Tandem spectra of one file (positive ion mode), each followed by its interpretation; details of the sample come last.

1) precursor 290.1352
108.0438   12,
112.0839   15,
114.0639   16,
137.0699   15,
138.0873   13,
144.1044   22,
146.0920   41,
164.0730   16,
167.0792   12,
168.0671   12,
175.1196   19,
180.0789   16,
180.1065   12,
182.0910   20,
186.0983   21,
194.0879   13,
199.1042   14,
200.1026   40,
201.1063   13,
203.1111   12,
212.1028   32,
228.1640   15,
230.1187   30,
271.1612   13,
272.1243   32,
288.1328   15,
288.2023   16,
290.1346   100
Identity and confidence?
Neutral losses: H2O to 272.1243. Fragments with one fitting formula: 146.0920 C5H12N3O2+. Formula candidates: C11H20N3O6+ 0.17. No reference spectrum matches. Observed at 23 s.

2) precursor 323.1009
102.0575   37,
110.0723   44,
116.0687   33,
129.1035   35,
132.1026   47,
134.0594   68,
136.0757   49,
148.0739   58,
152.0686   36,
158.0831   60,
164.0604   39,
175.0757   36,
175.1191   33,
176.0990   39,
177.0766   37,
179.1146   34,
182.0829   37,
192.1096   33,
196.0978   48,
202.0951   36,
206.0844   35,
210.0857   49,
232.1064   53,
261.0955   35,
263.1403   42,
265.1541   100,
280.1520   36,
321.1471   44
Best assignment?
Ion formula probably C13H20KN2O5+. This ion alone may not settle the call. Confidence 0.73. Observed at 28 s.
Assigned peaks: 132.1026 = C6H14NO2+ (C7H6KNO3 lost) | 134.0594 = C8H8NO+ (C5H12KNO4 lost) | 136.0757 = C8H10NO+ (C5H10KNO4 lost) | 158.0831 = C10H10N2+• | 175.0757 = C11H11O2+ (C2H9KN2O3 lost) | 177.0766 = C7H13O5+ (C6H7KN2 lost) | 182.0829 = C12H10N2+• | 196.0978 = C10H14NO3+ (C3H6KNO2 lost)

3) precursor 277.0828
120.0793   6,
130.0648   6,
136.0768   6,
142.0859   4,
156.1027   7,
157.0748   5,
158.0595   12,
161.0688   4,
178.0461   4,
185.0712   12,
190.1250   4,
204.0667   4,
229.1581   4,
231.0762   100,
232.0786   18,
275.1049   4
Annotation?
Neutral losses: CH2O2 to 231.0762. Formula candidates: C13H13N2O5+ 0.72. The first would be C13H12N2O5 as [M+H]+. Under C13H13N2O5+: main product ions: 231.0762 C12H11N2O3+, 185.0712 C11H9N2O+, 158.0595 C10H8NO+, 130.0648 C9H8N+. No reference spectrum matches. Observed at 40 s.

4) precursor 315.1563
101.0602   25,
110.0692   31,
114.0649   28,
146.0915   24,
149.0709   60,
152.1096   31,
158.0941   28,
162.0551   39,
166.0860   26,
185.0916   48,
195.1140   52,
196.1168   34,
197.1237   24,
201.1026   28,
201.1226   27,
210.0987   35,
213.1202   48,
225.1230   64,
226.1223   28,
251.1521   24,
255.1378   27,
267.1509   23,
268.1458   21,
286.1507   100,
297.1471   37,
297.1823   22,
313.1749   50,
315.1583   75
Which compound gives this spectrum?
Neutral losses: H2O to 297.1471. Fragments with one fitting formula: 146.0915 C5H12N3O2+, 101.0602 C5H9O2+. Formula: undetermined. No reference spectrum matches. Observed at 43 s.

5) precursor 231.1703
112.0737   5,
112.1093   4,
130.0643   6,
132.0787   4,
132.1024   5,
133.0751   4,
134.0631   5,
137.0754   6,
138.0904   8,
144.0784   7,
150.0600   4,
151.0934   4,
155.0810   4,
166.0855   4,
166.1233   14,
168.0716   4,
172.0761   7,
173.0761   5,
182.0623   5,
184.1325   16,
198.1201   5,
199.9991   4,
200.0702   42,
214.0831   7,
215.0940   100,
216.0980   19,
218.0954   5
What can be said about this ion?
Fragments with one fitting formula: 132.1024 C6H14NO2+. Formula: undetermined. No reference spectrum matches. Observed at 44 s.

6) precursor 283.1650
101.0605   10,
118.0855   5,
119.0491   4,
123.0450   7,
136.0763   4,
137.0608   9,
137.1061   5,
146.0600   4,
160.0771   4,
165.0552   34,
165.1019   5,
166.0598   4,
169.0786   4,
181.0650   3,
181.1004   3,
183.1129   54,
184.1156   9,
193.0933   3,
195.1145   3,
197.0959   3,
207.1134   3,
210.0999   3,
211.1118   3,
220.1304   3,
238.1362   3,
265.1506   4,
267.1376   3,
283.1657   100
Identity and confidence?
C14H23N2O4+; most likely C14H22N2O4 as [M+H]+. No structure assigned. Confidence 0.81. Observed at 60 s.
Assigned peaks: 101.0605 = C5H9O2+ (C9H14N2O2 lost) | 118.0855 = C5H12NO2+ (C9H11NO2 lost) | 119.0491 = C8H7O+ (C6H16N2O3 lost) | 136.0763 = C8H10NO+ (C6H13NO3 lost) | 146.0600 = C9H8NO+ (C5H15NO3 lost) | 165.0552 = C9H9O3+ (C5H14N2O lost) | 165.1019 = C9H13N2O+ (C5H10O3 lost) | 183.1129 = C9H15N2O2+ (C5H8O2 lost) | 207.1134 = C11H15N2O2+ (C3H8O2 lost) | 283.1657 = C14H23N2O4+ (precursor)

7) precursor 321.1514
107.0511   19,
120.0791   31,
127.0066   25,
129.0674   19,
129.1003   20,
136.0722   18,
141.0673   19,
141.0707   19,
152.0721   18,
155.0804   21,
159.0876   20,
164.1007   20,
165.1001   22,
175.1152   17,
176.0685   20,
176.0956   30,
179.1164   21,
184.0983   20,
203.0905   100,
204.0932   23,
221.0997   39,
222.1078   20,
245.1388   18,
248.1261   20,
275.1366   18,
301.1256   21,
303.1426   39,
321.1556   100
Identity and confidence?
Fragments with one fitting formula: 141.0707 C11H9+. Formula: undetermined. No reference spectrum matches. Observed at 75 s.

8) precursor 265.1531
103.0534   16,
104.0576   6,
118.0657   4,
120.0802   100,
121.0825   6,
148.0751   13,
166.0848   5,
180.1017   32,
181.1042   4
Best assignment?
C14H21N2O3+; most likely C14H20N2O3 as [M+H]+. No structure assigned. This scan alone may not settle the call. Confidence 0.78. Observed at 89 s.
Assigned peaks: 103.0534 = C8H7+ (C6H14N2O3 lost) | 118.0657 = C8H8N+ (C6H13NO3 lost) | 120.0802 = C8H10N+ (C6H11NO3 lost) | 148.0751 = C9H10NO+ (C5H11NO2 lost) | 180.1017 = C10H14NO2+ (C4H7NO lost)

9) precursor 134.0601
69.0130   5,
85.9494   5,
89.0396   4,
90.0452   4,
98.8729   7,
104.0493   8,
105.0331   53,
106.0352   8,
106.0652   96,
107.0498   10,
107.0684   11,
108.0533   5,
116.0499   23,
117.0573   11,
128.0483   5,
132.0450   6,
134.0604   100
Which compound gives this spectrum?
C8H8NO+; most likely C8H7NO as [M+H]+. No structure assigned. Confidence 0.77. Observed at 171 s.
Possible structures for C8H7NO [M+H]+ (probability): 2-Oxindole, O=C1Cc2ccccc2N1 (0.22) | 5-hydroxyindole, Oc1ccc2[nH]ccc2c1 (0.06) | 2H-1,2-benzoxazine, C1=Cc2ccccc2ON1 (0.04) | 4-Hydroxyindole, Oc1cccc2[nH]ccc12 (0.03) | not listed (0.65)
Assigned peaks: 104.0493 = C7H6N+ (CH2O lost) | 105.0331 = C7H5O+ (CH3N lost) | 106.0652 = C7H8N+ (CO lost) | 107.0498 = C7H7O+ (HCN lost) | 116.0499 = C8H6N+ (H2O lost) | 117.0573 = C8H7N+• | 134.0604 = C8H8NO+ (precursor)

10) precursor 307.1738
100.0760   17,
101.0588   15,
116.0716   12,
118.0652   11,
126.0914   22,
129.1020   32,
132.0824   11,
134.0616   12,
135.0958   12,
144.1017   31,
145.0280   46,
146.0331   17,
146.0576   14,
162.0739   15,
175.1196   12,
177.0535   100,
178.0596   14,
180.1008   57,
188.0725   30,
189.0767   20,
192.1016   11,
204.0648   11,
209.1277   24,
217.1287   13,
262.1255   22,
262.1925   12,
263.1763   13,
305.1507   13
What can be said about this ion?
Fragments with one fitting formula: 100.0760 C5H10NO+. Formula: undetermined. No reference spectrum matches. Observed at 173 s.

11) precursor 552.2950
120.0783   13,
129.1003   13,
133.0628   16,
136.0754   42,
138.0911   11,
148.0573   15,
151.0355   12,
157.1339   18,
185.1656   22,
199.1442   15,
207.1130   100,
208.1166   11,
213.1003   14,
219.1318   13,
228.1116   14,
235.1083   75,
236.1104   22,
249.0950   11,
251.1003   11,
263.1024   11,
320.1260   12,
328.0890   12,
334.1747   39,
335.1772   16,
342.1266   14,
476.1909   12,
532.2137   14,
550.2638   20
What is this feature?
Fragments with one fitting formula: 157.1339 C8H17N2O+. Formula: undetermined. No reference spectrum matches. Observed at 189 s.

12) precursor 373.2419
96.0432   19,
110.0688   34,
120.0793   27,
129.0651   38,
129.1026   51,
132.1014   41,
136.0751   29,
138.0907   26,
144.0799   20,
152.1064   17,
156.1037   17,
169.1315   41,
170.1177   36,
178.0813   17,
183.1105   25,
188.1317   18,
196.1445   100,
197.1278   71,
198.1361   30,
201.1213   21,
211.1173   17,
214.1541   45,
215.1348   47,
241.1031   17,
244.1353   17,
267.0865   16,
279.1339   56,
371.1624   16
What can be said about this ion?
C17H33N4O5+; most likely C17H32N4O5 as [M+H]+. No structure assigned. This scan alone may not settle the call. Confidence 0.73. Observed at 190 s.
Assigned peaks: 129.0651 = C5H9N2O2+ | 129.1026 = C6H13N2O+ | 132.1014 = C6H14NO2+ | 136.0751 = C8H10NO+ | 138.0907 = C8H12NO+ | 144.0799 = C10H10N+ | 152.1064 = C9H14NO+ | 170.1177 = C9H16NO2+ | 178.0813 = C5H12N3O4+ (C12H21NO lost) | 188.1317 = C12H16N2+• | 196.1445 = C10H18N3O+ (C7H15NO4 lost) | 197.1278 = C10H17N2O2+ (C7H16N2O3 lost) | 214.1541 = C10H20N3O2+ (C7H13NO3 lost)

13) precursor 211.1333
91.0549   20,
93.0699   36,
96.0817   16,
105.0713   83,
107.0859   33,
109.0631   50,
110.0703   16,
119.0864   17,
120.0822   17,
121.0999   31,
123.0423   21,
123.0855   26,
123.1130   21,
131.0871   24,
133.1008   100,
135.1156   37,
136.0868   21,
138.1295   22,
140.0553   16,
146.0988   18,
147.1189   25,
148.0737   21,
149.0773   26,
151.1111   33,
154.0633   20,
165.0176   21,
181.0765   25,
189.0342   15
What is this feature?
Neutral losses: C2H4O2 to 151.1111. Fragments with one fitting formula: 133.1008 C10H13+, 119.0864 C9H11+, 107.0859 C8H11+, 93.0699 C7H9+, 91.0549 C7H7+. Often a marker: 91.0549 (benzyl or tropylium); isomers are possible. Formula: undetermined. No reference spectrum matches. Observed at 204 s.

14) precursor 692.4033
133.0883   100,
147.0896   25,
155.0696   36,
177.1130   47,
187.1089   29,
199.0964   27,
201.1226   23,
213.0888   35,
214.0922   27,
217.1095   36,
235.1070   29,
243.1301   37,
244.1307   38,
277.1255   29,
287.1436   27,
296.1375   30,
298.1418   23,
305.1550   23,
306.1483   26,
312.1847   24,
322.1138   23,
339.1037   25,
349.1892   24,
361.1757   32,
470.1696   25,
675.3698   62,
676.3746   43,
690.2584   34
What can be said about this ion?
Ion formula probably C30H62NO16+. This scan alone may not settle the call. Confidence 0.88. Observed at 240 s.
Assigned peaks: 155.0696 = C8H11O3+ | 177.1130 = C8H17O4+ | 199.0964 = C10H15O4+ | 214.0922 = C6H16NO7+ | 217.1095 = C13H15NO2+• | 287.1436 = C21H19O+ | 305.1550 = C21H21O2+ | 306.1483 = C20H20NO2+ | 322.1138 = C12H20NO9+ | 349.1892 = C19H27NO5+• | 470.1696 = C14H32NO16+ | 676.3746 = C29H58NO16+ (CH4 lost)

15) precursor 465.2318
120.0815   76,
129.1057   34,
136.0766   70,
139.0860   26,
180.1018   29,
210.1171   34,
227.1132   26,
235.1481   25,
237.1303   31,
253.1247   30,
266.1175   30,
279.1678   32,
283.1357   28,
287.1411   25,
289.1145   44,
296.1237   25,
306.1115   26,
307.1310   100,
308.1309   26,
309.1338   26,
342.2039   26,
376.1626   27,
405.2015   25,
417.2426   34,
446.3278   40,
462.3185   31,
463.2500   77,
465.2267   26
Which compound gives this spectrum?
Fragments with one fitting formula: 136.0766 C8H10NO+, 120.0815 C8H10N+. Often a marker: 136.0766 (tyrosine immonium), 120.0815 (phenylalanine immonium); isomers are possible. Formula: undetermined. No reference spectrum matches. Observed at 242 s.

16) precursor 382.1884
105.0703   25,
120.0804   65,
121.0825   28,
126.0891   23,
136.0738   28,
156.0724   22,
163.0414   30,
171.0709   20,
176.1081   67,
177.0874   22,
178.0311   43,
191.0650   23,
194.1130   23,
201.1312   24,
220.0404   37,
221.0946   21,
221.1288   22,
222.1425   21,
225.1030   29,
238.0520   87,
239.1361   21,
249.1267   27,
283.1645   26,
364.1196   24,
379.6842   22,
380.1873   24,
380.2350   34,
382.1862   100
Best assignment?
Fragments with one fitting formula: 120.0804 C8H10N+, 105.0703 C8H9+. Often a marker: 120.0804 (phenylalanine immonium); isomers are possible. Formula: undetermined. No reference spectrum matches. Observed at 247 s.

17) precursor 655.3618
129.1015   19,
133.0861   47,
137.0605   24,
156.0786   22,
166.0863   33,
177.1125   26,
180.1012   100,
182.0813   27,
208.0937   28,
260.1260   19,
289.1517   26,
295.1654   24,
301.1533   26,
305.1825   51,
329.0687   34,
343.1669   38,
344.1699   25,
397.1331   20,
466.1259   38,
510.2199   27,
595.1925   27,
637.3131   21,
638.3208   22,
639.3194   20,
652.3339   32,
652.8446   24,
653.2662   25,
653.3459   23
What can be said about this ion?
Fragments with one fitting formula: 137.0605 C8H9O2+, 133.0861 C6H13O3+. Often a marker: 133.0861 (polyethylene glycol unit); isomers are possible. Formula: undetermined. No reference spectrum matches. Observed at 285 s.

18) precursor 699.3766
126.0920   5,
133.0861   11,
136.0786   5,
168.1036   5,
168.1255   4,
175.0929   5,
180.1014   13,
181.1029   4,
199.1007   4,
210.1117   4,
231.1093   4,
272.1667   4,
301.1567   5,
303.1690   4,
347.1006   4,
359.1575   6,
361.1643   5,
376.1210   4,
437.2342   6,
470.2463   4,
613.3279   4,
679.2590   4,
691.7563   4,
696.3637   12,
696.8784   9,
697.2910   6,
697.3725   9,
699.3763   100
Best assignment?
Fragments with one fitting formula: 133.0861 C6H13O3+, 126.0920 C7H12NO+. Often a marker: 133.0861 (polyethylene glycol unit); isomers are possible. Formula: undetermined. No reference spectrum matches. Observed at 290 s.

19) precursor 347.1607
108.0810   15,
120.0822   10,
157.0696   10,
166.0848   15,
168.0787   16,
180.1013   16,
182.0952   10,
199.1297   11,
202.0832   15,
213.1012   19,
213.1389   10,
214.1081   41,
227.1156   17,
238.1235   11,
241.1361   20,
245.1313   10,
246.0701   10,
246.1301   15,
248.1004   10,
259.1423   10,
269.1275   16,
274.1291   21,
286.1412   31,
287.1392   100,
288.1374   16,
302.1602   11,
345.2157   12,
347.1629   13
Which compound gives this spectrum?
Neutral losses: C2H4O2 to 287.1392. Fragments with one fitting formula: 108.0810 C7H10N+. Formula: undetermined. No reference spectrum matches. Observed at 304 s.

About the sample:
Sample origin: Homo sapiens
Acquired on: maXis
Sample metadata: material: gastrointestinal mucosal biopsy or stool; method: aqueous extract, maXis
Data set: Human dataset
Keywords: Human, Gastrointestinal tract
Accession: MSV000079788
